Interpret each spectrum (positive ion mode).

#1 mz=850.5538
146.9809 (15%) "C2H5NaO4P+"
184.0693 (56%)
219.1194 (11%)
226.9490 (28%)
252.1492 (10%)
274.8770 (12%)
283.2588 (21%)
320.8618 (14%)
364.6823 (13%)
487.3177 (10%) "C26H48O6P+"
599.4866 (26%)
723.4504 (10%)
723.4985 (30%)
724.5080 (20%)
782.5638 (100%)
783.5641 (24%)
784.5743 (11%)
789.5726 (17%)
Best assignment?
Best ion formula, uncertain: C45H82NNaO10P+. Another ion of the same compound would help confirm this. RT = 795 s

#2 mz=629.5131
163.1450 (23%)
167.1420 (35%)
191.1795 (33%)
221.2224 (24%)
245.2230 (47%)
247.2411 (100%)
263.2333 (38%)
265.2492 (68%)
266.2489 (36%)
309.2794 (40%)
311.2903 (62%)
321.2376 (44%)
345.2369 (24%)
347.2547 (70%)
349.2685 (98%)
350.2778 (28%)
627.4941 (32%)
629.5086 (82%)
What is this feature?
Best ion formula, uncertain: C40H69O5+. This scan alone may not settle the call. Much of the strong signal is not assigned to this ion. RT = 778 s

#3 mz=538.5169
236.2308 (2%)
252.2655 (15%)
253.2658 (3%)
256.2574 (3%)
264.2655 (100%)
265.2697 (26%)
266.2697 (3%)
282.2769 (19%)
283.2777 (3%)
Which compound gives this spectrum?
Composition C34H68NO3+; not identified further. This scan alone may not settle the call. Much of the strong signal is not assigned to this ion. RT = 744 s

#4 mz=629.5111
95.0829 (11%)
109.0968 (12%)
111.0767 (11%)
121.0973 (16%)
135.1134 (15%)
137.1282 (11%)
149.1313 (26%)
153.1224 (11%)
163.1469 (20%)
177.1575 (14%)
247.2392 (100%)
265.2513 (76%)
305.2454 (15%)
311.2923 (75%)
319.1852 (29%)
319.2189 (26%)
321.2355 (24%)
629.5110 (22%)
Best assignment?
Best ion formula, uncertain: C40H69O5+. Much of the strong signal is not assigned to this ion. RT = 764 s

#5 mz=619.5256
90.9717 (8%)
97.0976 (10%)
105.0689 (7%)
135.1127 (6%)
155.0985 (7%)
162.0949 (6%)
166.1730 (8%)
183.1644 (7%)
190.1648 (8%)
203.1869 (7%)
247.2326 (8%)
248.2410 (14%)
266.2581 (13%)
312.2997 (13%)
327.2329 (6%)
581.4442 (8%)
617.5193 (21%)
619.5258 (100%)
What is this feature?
Best ion formula, uncertain: C39H71O5+. This scan alone may not settle the call. RT = 765 s

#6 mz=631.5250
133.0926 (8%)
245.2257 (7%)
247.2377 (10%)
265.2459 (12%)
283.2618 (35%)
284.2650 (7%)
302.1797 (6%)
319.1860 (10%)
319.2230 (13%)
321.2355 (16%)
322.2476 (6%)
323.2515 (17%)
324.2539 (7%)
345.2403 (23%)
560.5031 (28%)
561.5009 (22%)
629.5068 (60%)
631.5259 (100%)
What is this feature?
Unassigned. RT = 748 s

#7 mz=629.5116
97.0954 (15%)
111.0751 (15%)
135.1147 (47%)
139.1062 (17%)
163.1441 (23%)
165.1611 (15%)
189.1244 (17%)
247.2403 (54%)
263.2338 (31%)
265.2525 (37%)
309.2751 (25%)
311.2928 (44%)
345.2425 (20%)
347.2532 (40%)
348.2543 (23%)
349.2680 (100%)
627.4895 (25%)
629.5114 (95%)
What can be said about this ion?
Best ion formula, uncertain: C40H69O5+. Much of the strong signal is not assigned to this ion. RT = 779 s

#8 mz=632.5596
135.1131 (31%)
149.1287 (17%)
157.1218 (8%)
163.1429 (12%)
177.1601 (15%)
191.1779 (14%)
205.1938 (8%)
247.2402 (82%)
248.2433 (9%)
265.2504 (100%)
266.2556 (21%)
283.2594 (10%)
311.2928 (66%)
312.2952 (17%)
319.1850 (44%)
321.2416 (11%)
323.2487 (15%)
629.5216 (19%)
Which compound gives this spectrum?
Best ion formula, uncertain: C40H74NO4+. RT = 761 s

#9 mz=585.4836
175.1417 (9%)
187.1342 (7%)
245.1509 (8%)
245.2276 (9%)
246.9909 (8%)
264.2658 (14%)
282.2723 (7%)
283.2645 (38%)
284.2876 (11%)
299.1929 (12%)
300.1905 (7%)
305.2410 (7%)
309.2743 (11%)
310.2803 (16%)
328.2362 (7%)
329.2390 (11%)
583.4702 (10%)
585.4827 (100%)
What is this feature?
Best ion formula, uncertain: C36H66NaO4+. This scan alone may not settle the call. RT = 775 s

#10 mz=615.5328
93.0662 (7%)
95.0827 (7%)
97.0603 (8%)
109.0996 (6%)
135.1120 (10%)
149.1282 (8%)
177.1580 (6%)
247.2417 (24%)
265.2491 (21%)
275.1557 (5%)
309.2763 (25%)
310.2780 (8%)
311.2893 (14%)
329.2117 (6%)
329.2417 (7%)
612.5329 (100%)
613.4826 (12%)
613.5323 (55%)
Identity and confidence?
Best ion formula, uncertain: C38H72NaO4+. This scan alone may not settle the call. Much of the strong signal is not assigned to this ion. RT = 766 s

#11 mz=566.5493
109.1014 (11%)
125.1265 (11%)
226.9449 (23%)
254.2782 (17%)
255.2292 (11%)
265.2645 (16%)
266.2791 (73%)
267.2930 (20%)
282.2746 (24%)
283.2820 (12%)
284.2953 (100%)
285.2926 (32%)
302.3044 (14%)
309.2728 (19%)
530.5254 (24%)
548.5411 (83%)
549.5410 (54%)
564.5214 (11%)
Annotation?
Composition C36H72NO3+; not identified further. This scan alone may not settle the call. RT = 785 s

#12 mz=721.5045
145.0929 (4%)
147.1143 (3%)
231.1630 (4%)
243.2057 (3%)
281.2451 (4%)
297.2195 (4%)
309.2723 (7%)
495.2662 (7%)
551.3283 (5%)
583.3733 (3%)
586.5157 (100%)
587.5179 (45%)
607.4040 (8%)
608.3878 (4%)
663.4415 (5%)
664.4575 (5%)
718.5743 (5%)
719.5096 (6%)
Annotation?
Best ion formula, uncertain: C44H70N2O4P+. Another ion of the same compound would help confirm this. RT = 754 s

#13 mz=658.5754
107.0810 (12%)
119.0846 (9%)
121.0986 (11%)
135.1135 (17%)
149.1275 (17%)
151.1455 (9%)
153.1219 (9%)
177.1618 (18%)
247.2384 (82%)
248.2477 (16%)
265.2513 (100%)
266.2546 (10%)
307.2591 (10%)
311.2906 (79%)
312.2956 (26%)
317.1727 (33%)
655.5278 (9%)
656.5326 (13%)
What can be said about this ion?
By mass alone: 149.1275 C6H17N2O2+, 119.0846 C9H11+, 107.0810 C3H11N2O2+. RT = 770 s

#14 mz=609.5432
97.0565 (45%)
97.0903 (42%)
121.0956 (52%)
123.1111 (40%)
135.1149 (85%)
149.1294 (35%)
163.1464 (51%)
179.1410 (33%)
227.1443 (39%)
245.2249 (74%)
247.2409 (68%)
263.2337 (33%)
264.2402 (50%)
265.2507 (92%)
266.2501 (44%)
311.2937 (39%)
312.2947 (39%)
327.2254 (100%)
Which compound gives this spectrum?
Best ion formula, uncertain: C38H73O5+. RT = 757 s

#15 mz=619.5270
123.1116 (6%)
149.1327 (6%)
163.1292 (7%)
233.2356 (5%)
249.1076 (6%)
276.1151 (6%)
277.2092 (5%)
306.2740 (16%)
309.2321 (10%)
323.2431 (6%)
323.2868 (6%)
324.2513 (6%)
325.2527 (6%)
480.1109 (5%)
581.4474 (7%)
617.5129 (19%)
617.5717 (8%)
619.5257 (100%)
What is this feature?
Best ion formula, uncertain: C39H71O5+. RT = 779 s

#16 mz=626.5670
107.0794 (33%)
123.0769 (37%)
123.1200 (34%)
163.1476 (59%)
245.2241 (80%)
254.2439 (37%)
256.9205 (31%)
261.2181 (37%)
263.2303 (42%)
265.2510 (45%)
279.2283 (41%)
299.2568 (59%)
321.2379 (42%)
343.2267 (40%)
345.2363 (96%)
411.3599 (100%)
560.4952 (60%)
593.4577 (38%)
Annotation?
Best ion formula, uncertain: C38H76NO5+. This scan alone may not settle the call. Much of the strong signal is not assigned to this ion. RT = 750 s

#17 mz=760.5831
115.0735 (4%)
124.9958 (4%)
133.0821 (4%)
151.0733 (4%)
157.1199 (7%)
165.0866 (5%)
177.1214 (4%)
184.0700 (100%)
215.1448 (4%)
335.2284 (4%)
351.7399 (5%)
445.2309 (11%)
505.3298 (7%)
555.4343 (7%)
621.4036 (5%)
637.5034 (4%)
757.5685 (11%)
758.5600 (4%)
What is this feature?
Composition C42H83NO8P+; not identified further. RT = 768 s

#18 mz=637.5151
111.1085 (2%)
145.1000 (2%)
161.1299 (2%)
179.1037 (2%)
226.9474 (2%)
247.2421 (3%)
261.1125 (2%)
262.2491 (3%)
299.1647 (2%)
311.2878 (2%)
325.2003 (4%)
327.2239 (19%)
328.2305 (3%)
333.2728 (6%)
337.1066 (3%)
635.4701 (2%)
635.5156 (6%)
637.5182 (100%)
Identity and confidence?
Best ion formula, uncertain: C40H70NaO4+. This scan alone may not settle the call. RT = 759 s

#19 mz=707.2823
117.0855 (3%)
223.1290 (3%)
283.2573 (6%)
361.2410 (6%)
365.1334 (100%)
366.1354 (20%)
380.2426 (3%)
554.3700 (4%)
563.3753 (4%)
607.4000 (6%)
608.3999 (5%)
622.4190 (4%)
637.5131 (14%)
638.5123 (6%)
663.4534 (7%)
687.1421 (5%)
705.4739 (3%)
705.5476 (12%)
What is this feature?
Best ion formula, uncertain: C40H44NaO10+. This scan alone may not settle the call. RT = 762 s

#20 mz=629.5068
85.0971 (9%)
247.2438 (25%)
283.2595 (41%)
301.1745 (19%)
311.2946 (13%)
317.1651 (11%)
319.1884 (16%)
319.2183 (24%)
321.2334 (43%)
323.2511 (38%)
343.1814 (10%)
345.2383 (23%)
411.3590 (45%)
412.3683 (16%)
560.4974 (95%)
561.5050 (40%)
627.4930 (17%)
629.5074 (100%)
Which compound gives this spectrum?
No annotation. RT = 747 s

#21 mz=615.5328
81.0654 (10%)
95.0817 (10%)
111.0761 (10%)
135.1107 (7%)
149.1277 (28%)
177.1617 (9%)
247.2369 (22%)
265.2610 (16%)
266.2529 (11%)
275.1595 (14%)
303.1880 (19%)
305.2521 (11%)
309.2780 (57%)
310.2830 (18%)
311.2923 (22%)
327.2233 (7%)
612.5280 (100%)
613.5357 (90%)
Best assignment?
Composition C38H72NaO4+; not identified further. This scan alone may not settle the call. Much of the strong signal is not assigned to this ion. RT = 768 s

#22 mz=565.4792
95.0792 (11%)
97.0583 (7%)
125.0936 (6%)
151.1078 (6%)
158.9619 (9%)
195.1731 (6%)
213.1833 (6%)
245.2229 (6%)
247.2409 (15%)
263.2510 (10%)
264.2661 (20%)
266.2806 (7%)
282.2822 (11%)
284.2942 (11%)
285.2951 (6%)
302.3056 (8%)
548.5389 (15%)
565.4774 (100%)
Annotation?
Composition C33H66NaO5+; not identified further. Another ion of the same compound would help confirm this. RT = 781 s

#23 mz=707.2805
119.0813 (5%)
141.0871 (5%)
157.0842 (4%)
223.1309 (6%) "C11H20NaO3+"
249.1442 (4%) "C13H22NaO3+"
279.1553 (4%) "C14H24NaO4+"
297.1608 (7%)
361.2370 (15%) "C22H33O4+"
365.1340 (100%) "C20H22NaO5+"
366.1377 (20%)
551.3145 (7%)
552.3311 (5%)
607.3835 (6%)
639.4783 (7%)
639.5074 (5%)
663.4542 (6%)
687.1375 (5%)
705.5587 (10%)
What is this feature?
Best ion formula, uncertain: C40H44NaO10+. RT = 751 s

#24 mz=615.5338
107.0766 (7%)
149.1289 (6%)
245.2213 (6%)
248.2613 (6%)
261.1422 (8%)
265.2437 (8%)
303.1901 (16%)
309.2060 (8%) "C18H29O4+"
309.2781 (100%) "C20H37O2+"
310.2616 (8%)
310.2850 (12%)
311.2827 (12%)
329.2491 (11%)
330.2432 (6%)
612.5066 (22%)
612.5419 (17%)
613.4471 (8%)
613.5264 (16%)
Identity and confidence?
Best ion formula, uncertain: C40H71O4+. RT = 759 s

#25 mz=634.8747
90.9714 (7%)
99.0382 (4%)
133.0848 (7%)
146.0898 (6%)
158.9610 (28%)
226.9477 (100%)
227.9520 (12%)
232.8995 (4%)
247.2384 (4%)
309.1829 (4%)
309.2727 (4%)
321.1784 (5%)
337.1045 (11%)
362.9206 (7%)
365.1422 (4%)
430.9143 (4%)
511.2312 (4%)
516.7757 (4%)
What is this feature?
Likely inorganic or metal-containing ion. This scan alone may not settle the call. RT = 796 s

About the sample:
Organism or sample type: Homo sapiens
Mass spectrometer: maXis
Study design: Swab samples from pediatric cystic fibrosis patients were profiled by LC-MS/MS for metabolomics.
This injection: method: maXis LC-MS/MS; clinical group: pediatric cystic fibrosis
Project: Pediatric CF samples
